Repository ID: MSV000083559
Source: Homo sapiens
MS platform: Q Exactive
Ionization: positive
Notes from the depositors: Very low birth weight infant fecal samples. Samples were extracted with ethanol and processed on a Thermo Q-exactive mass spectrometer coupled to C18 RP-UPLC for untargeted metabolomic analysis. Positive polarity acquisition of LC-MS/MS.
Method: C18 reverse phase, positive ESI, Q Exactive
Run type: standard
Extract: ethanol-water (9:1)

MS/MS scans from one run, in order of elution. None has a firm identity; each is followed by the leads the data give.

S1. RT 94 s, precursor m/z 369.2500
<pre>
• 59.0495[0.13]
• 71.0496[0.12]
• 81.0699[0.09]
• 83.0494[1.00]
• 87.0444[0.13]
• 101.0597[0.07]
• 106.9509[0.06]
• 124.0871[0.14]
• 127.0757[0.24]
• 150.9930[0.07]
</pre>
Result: Tentative composition C17H37O8+.
Candidates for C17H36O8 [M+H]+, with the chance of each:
OCCCOCC(COCCCO)(COCCCO)COCCCO: 13%
pentaerythritol propoxylate (5/4 PO/OH), CC(O)COCC(COCC(C)O)(COCC(C)O)COCC(C)O: 13%
none of these: 74%
Fragment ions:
127.0757: C7H11O2+
101.0597: C5H9O2+
87.0444: C4H7O2+
83.0494: C5H7O+
81.0699: C6H9+
71.0496: C4H7O+
59.0495: C3H7O+

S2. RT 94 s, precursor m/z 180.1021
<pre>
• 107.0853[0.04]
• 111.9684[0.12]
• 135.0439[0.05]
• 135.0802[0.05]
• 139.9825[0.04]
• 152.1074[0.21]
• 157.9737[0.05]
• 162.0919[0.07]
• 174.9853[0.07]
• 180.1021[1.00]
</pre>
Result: Likely formula C10H13NO2 ([M+H]+, ion C10H14NO2+).
Candidates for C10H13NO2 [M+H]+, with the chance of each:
fusaric acid, CCCCc1ccc(C(=O)O)nc1: 24%
C=C1CC(C)(C)C(NC=O)=CC1=O: 7%
C=C1CC(C)(C)C=C(NC=O)C1=O: 6%
none of these: 63%
Fragment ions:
180.1021: C10H14NO2+ precursor
162.0919: C10H12NO+
152.1074: C9H14NO+
135.0802: C9H11O+
135.0439: C8H7O2+
107.0853: C8H11+

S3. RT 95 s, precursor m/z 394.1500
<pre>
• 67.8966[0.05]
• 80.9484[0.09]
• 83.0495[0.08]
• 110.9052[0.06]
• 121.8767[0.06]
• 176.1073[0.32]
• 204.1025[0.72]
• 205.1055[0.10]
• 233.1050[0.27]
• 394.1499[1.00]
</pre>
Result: Formula candidates: C19H24NO8+ (score 0.37, explains 71%). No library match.

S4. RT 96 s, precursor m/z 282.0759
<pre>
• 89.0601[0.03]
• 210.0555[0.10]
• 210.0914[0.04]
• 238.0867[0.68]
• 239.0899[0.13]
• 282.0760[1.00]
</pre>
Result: Likely formula C16H11NO4 ([M+H]+, ion C16H12NO4+).
Fragment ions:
282.0760: C16H12NO4+ precursor
238.0867: C15H12NO2+
210.0914: C14H12NO+
210.0555: C13H8NO2+

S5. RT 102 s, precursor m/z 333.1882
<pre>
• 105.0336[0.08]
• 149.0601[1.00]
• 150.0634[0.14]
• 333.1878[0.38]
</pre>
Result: Likely formula C14H30O7 ([M+Na]+, ion C14H30NaO7+). This ion alone may not settle the call.
Fragment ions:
333.1878: C14H30NaO7+ precursor
149.0601: C9H9O2+
105.0336: C7H5O+

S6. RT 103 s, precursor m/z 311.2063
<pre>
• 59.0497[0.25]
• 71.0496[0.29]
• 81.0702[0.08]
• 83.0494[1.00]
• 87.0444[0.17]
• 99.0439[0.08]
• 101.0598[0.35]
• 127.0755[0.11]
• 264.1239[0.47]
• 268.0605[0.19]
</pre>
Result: Tentative composition C14H31O7+.
Candidates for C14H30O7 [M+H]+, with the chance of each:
CC(O)COCC(CO)(COCC(C)O)COCC(C)O: 15%
none of these: 85%
Fragment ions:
127.0755: C7H11O2+
101.0598: C5H9O2+
99.0439: C5H7O2+
87.0444: C4H7O2+
83.0494: C5H7O+
81.0702: C6H9+
71.0496: C4H7O+
59.0497: C3H7O+

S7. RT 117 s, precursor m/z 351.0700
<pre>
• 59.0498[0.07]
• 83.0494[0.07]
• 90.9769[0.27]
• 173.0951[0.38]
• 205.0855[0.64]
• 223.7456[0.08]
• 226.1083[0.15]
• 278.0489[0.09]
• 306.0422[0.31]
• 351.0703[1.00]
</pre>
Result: Low-mass fragments fit 59.0498 C3H7O+. Formula: undetermined. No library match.

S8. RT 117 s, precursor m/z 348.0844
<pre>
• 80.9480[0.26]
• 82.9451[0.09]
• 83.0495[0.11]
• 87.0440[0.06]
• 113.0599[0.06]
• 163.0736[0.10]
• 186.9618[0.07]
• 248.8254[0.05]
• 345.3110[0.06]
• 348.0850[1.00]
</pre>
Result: Ion formula C18H15NNaO5+; adduct and structure open. This ion alone may not settle the call.
